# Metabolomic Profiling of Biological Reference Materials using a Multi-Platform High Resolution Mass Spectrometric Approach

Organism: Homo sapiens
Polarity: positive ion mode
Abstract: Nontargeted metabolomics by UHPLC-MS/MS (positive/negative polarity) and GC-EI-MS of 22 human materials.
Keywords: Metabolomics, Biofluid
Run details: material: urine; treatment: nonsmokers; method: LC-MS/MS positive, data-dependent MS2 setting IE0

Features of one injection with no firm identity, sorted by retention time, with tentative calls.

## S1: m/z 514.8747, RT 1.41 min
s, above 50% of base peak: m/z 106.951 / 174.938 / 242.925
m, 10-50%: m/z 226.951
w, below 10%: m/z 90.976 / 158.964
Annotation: Reads as inorganic or metal-containing ion. Confidence 0.80.

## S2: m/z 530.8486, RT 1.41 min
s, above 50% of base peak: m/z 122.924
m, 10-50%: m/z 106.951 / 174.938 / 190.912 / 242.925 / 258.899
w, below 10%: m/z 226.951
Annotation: Reads as inorganic or metal-containing ion. Confidence 0.80.

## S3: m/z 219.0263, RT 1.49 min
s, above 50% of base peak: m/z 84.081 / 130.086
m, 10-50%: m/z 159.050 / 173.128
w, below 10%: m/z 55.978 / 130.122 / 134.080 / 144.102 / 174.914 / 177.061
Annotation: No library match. No formula scored well.

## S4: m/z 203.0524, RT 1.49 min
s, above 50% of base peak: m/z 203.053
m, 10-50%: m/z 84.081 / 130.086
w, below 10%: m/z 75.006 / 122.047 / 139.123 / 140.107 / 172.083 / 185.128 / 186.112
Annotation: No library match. No formula scored well.

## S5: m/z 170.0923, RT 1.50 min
s, above 50% of base peak: m/z 124.087 [C6H10N3+ loss of CH2O2] / 170.092 [C7H12N3O2+ (precursor)]
m, 10-50%: m/z 109.076 [C6H9N2+ loss of CH3NO2]
w, below 10%: m/z 96.068 / 97.076 / 126.102
Annotation: Likely 1-Methyl-L-histidine, Cn1cnc(CC(N)C(=O)O)c1 (C7H11N3O2, [M+H]+). Likely class: Carboxylic acids and derivatives. Confidence 0.79.
Structure candidates for C7H11N3O2 [M+H]+, most likely first: 1-Methyl-L-histidine, Cn1cnc(CC(N)C(=O)O)c1: 0.79 | 3-methylhistidine, Cn1cncc1CC(N)C(=O)O: 0.04 | not listed: 0.17

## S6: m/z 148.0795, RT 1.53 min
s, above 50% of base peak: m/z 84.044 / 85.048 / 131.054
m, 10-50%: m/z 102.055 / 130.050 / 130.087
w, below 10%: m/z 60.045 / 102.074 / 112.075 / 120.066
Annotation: Composition C5H11N2O3+; not identified further. The selected precursor is its M+1 isotope peak.

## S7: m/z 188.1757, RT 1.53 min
s, above 50% of base peak: m/z 72.081 [C4H10N+] / 100.076 [C5H10NO+ loss of C4H12N2] / 171.149 [C9H19N2O+ loss of NH3]
m, 10-50%: m/z 117.102 [C5H13N2O+ loss of C4H9N] / 188.176 [C9H22N3O+ (precursor)]
w, below 10%: m/z 82.029 [C4H4NO+] / 97.028 / 99.055 / 142.061 / 143.045
Annotation: Tentatively N1-Acetylspermidine, CC(=O)NCCCNCCCCN or a related isomer (C9H21N3O, [M+H]+). Likely class: Carboximidic acids and derivatives. Confidence 0.69.
Structure candidates for C9H21N3O [M+H]+, most likely first: N1-Acetylspermidine, CC(=O)NCCCNCCCCN: 0.46 | not listed: 0.54

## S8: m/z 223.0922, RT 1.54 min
s, above 50% of base peak: m/z 61.040
m, 10-50%: m/z 60.045 [C2H6NO+] / 85.028 [C4H5O2+] / 144.066 [C6H10NO3+ loss of CH5NO3]
w, below 10%: m/z 97.028 [C5H5O2+] / 103.050 [C3H7N2O2+] / 127.039 [C6H7O3+ loss of CH8N2O3] / 152.034 / 162.076 [C6H12NO4+ loss of CH3NO2] / 207.030
Annotation: [M+H]+ of C7H14N2O6; best candidate, uncertain: NC(=O)NC1OC(CO)C(O)C(O)C1O. Likely class: Organooxygen compounds. Confidence 0.54.
Structure candidates for C7H14N2O6 [M+H]+, most likely first: NC(=O)NC1OC(CO)C(O)C(O)C1O: 0.54 | not listed: 0.46

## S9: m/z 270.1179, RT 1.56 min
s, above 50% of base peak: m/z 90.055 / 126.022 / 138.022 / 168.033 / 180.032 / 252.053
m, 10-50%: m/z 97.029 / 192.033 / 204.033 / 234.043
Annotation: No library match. No formula scored well. Losses from the precursor: C6H12O6 to 90.055. Fragments with one fitting formula: 97.029 C5H5O2+, 90.055 C3H8NO2+.

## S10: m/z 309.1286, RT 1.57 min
s, above 50% of base peak: m/z 126.055 [C6H8NO2+]
m, 10-50%: m/z 84.044 [C4H6NO+] / 106.050 [C3H8NO3+] / 130.086 [C6H12NO2+] / 138.055 [C7H8NO2+] / 144.065 [C6H10NO3+] / 186.076 [C8H12NO4+] / 204.086 [C8H14NO5+] / 213.087 [C9H13N2O4+ loss of C2H8O4]
w, below 10%: m/z 184.061 [C8H10NO4+]
Annotation: [M+H]+ of C11H20N2O8; best candidate, uncertain: Tn Antigen, CC(=O)NC1C(OCC(N)C(=O)O)OC(CO)C(O)C1O. Confidence 0.52.
Structure candidates for C11H20N2O8 [M+H]+, most likely first: Tn Antigen, CC(=O)NC1C(OCC(N)C(=O)O)OC(CO)C(O)C1O: 0.52 | CC(=O)NC1C(NC(CO)C(=O)O)OC(CO)C(O)C1O: 0.10 | CC(=O)NC1C(OC(=O)C(N)CO)OC(CO)C(O)C1O: 0.04 | not listed: 0.34

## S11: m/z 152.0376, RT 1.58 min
s, above 50% of base peak: m/z 88.039 [C3H6NO2+ loss of CH4OS]
m, 10-50%: m/z 110.060 / 152.035
w, below 10%: m/z 81.033 / 89.047 / 96.045 / 106.032 / 124.039
Annotation: Likely S-Methyl-cysteine sulfoxide, C[S+]([O-])CC(N)C(=O)O (C4H9NO3S, [M+H]+). Likely class: Carboxylic acids and derivatives. Confidence 0.79.
Structure candidates for C4H9NO3S [M+H]+, most likely first: S-Methyl-cysteine sulfoxide, C[S+]([O-])CC(N)C(=O)O: 0.79 | not listed: 0.21

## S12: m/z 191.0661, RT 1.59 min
s, above 50% of base peak: m/z 70.029 [C3H4NO+] / 76.039 [C2H6NO2+] / 145.061 [C5H9N2O3+ loss of CH2O2]
m, 10-50%: m/z 74.024 [C2H4NO2+] / 88.039 [C3H6NO2+] / 191.066 [C6H11N2O5+ (precursor)]
w, below 10%: m/z 110.024 [C5H4NO2+ loss of CH7NO3] / 134.045 [C4H8NO4+ loss of C2H3NO] / 156.029 [C6H6NO4+ loss of H2O + NH3] / 173.056 [C6H9N2O4+ loss of H2O]
Annotation: [M+H]+ of C6H10N2O5; best candidate, uncertain: H-ASP(GLY-OH)-OH, NC(CC(=O)NCC(=O)O)C(=O)O. Likely class: Carboxylic acids and derivatives. Confidence 0.55.
Structure candidates for C6H10N2O5 [M+H]+, most likely first: H-ASP(GLY-OH)-OH, NC(CC(=O)NCC(=O)O)C(=O)O: 0.55 | NC(CC(=O)O)C(=O)NCC(=O)O: 0.08 | not listed: 0.37

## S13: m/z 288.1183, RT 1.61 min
s, above 50% of base peak: m/z 156.077 [C6H10N3O2+]
m, 10-50%: m/z 110.071 [C5H8N3+] / 288.119 [C11H18N3O6+ (precursor)]
Annotation: Best ion formula, uncertain: C11H18N3O6+. Confidence 0.59.
Structure candidates for C11H17N3O6 [M+H]+, most likely first: n-ribosylhistidine, NC(Cc1cn(C2OC(CO)C(O)C2O)cn1)C(=O)O: 0.42 | not listed: 0.58

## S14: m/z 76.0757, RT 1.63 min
s, above 50% of base peak: m/z 58.065 [C3H8N+ loss of H2O] / 59.073
m, 10-50%: m/z 76.076 [C3H10NO+ (precursor)]
Annotation: Likely Trimethylamine N-oxide, C[N+](C)(C)[O-] (C3H9NO, [M+H]+). Likely class: Organonitrogen compounds. Confidence 0.90.
Structure candidates for C3H9NO [M+H]+, most likely first: Trimethylamine N-oxide, C[N+](C)(C)[O-]: 0.90 | not listed: 0.10

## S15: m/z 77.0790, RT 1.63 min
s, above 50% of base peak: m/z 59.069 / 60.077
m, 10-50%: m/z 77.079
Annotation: Composition C3H10NO+; not identified further. The selected precursor is its M+1 isotope peak.

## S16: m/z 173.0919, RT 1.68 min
s, above 50% of base peak: m/z 173.092 [C7H13N2O3+ (precursor)]
m, 10-50%: m/z 95.060 [C5H7N2+ loss of C2H6O3] / 137.071 [C7H9N2O+ loss of 2 H2O] / 155.081 [C7H11N2O2+ loss of H2O]
w, below 10%: m/z 61.029 / 81.045 [C4H5N2+ loss of C3H8O3] / 109.040 / 109.076 [C6H9N2+ loss of CH2O2 + H2O] / 111.055 [C5H7N2O+ loss of C2H6O2] / 125.071 [C6H9N2O+ loss of CH4O2]
Annotation: [M+H]+ of C7H12N2O3; best candidate, uncertain: 4-(1H-imidazol-5-yl)butane-1,2,3-triol, OCC(O)C(O)Cc1cnc[nH]1. Confidence 0.64.
Structure candidates for C7H12N2O3 [M+H]+, most likely first: 4-(1H-imidazol-5-yl)butane-1,2,3-triol, OCC(O)C(O)Cc1cnc[nH]1: 0.64 | not listed: 0.36

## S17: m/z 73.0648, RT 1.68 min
s, above 50% of base peak: m/z 55.055 [C4H7+ loss of H2O]
m, 10-50%: m/z 73.065 [C4H9O+ (precursor)]
w, below 10%: m/z 53.039 / 61.011
Annotation: Ion C4H9O+, likely [M+H]+ of C4H8O; structure open. Likely class: Organooxygen compounds. Confidence 0.95.
Structure candidates for C4H8O [M+H]+, most likely first: Butanone, CCC(C)=O: 0.29 | 2-methylpropanal, CC(C)C=O: 0.11 | not listed: 0.60

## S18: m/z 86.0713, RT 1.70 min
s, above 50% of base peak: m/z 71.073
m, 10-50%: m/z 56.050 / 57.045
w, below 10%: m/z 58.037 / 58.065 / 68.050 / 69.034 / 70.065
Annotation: Ion C3H8N3+, likely [M+H]+ of C3H7N3; structure open.

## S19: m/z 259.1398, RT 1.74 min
s, above 50% of base peak: m/z 144.077 [C5H10N3O2+] / 259.140 [C10H19N4O4+ (precursor)]
m, 10-50%: m/z 70.065 [C4H8N+] / 116.071 [C5H10NO2+] / 196.108 [C9H14N3O2+ loss of CH5NO2]
w, below 10%: m/z 74.060 / 214.118 [C9H16N3O3+ loss of CH3NO] / 241.129 [C10H17N4O3+ loss of H2O] / 242.113 [C10H16N3O4+ loss of NH3]
Annotation: [M+H]+ of C10H18N4O4; best candidate, uncertain: NC(CCCN=C1NC(=O)C(CCO)N1)C(=O)O. Likely class: Carboxylic acids and derivatives. Confidence 0.52.
Structure candidates for C10H18N4O4 [M+H]+, most likely first: NC(CCCN=C1NC(=O)C(CCO)N1)C(=O)O: 0.52 | CC1(CO)NC(=NCCCC(N)C(=O)O)NC1=O: 0.11 | not listed: 0.37

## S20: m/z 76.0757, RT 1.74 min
s, above 50% of base peak: m/z 58.065 [C3H8N+ loss of H2O] / 59.073
m, 10-50%: m/z 76.076 [C3H10NO+ (precursor)]
Annotation: Likely Trimethylamine N-oxide, C[N+](C)(C)[O-] (C3H9NO, [M+H]+). Likely class: Organonitrogen compounds. Confidence 0.90.
Structure candidates for C3H9NO [M+H]+, most likely first: Trimethylamine N-oxide, C[N+](C)(C)[O-]: 0.90 | not listed: 0.10

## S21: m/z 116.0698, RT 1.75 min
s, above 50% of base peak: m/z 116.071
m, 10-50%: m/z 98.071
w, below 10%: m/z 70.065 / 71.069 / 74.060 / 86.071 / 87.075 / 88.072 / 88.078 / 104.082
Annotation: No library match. No formula scored well. Losses from the precursor: C2H2O to 74.060, CH2O2 to 70.065. Fragments with one fitting formula: 86.071 C3H8N3+, 74.060 C3H8NO+, 70.065 C4H8N+.

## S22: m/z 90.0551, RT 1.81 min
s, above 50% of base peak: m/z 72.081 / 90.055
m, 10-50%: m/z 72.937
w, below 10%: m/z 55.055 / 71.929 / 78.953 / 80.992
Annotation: Composition C3H8NO2+; not identified further.

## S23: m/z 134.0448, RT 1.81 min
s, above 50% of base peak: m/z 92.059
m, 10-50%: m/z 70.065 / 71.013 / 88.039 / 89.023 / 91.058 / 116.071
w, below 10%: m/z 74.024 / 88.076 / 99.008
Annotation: Composition C4H8NO4+; not identified further.

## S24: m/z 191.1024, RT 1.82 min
s, above 50% of base peak: m/z 62.060 [C2H8NO+] / 174.076 [C7H12NO4+ loss of NH3]
m, 10-50%: m/z 84.044 [C4H6NO+] / 128.071 [C6H10NO2+ loss of CH5NO2] / 130.050 [C5H8NO3+ loss of C2H7NO] / 173.092 [C7H13N2O3+ loss of H2O] / 191.103 [C7H15N2O4+ (precursor)]
w, below 10%: m/z 127.086
Annotation: [M+H]+ of C7H14N2O4; best candidate, uncertain: n5-(2-hydroxyethyl)-l-glutamine, NC(CCC(=O)NCCO)C(=O)O. Likely class: Carboxylic acids and derivatives. Confidence 0.65.
Structure candidates for C7H14N2O4 [M+H]+, most likely first: n5-(2-hydroxyethyl)-l-glutamine, NC(CCC(=O)NCCO)C(=O)O: 0.65 | 2-amino-5-(2-aminoethoxy)-5-oxopentanoic acid, NCCOC(=O)CCC(N)C(=O)O: 0.12 | not listed: 0.23

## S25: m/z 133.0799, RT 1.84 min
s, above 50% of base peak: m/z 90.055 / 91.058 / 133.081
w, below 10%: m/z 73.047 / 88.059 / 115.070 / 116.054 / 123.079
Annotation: Composition C4H10N3O2+; not identified further. The selected precursor is its M+1 isotope peak.

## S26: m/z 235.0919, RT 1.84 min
s, above 50% of base peak: m/z 120.065 [C4H10NO3+] / 144.065 [C6H10NO3+ loss of C2H5NO3] / 217.082 [C8H13N2O5+ loss of H2O]
m, 10-50%: m/z 70.029 [C3H4NO+] / 74.060 [C3H8NO+] / 102.055 [C4H8NO2+] / 137.035 [C6H5N2O2+ loss of C2H10O4] / 171.076 [C7H11N2O3+ loss of CH2O2 + H2O] / 189.087 [C7H13N2O4+ loss of CH2O2] / 200.055 [C8H10NO5+ loss of H2O + NH3]
Annotation: Tentatively beta-aspartyl-threonine, CC(O)C(NC(=O)CC(N)C(=O)O)C(=O)O or a related isomer (C8H14N2O6, [M+H]+). Confidence 0.50.
Structure candidates for C8H14N2O6 [M+H]+, most likely first: beta-aspartyl-threonine, CC(O)C(NC(=O)CC(N)C(=O)O)C(=O)O: 0.38 | aspartylthreonine, CC(O)C(NC(=O)C(N)CC(=O)O)C(=O)O: 0.09 | not listed: 0.53

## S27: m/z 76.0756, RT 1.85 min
s, above 50% of base peak: m/z 58.065 [C3H8N+ loss of H2O] / 59.073
m, 10-50%: m/z 76.076 [C3H10NO+ (precursor)]
Annotation: Likely Trimethylamine N-oxide, C[N+](C)(C)[O-] (C3H9NO, [M+H]+). Likely class: Organonitrogen compounds. Confidence 0.90.
Structure candidates for C3H9NO [M+H]+, most likely first: Trimethylamine N-oxide, C[N+](C)(C)[O-]: 0.90 | not listed: 0.10

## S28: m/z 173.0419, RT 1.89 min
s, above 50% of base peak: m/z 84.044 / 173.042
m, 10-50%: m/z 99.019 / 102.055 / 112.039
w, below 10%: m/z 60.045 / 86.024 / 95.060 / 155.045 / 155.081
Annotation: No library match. No formula scored well. Fragments with one fitting formula: 99.019 C3H3N2O2+.

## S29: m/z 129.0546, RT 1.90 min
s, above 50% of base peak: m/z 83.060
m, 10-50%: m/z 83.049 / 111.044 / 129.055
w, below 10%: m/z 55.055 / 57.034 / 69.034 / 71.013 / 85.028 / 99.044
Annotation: Composition C6H9O3+; not identified further. Possibly formed in the source.

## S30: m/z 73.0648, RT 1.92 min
s, above 50% of base peak: m/z 55.055 [C4H7+ loss of H2O]
m, 10-50%: m/z 73.065 [C4H9O+ (precursor)]
w, below 10%: m/z 53.039 / 61.011 / 62.990
Annotation: Ion C4H9O+, likely [M+H]+ of C4H8O; structure open. Likely class: Organooxygen compounds. Confidence 0.95.
Structure candidates for C4H8O [M+H]+, most likely first: Butanone, CCC(C)=O: 0.29 | 2-methylpropanal, CC(C)C=O: 0.11 | not listed: 0.60
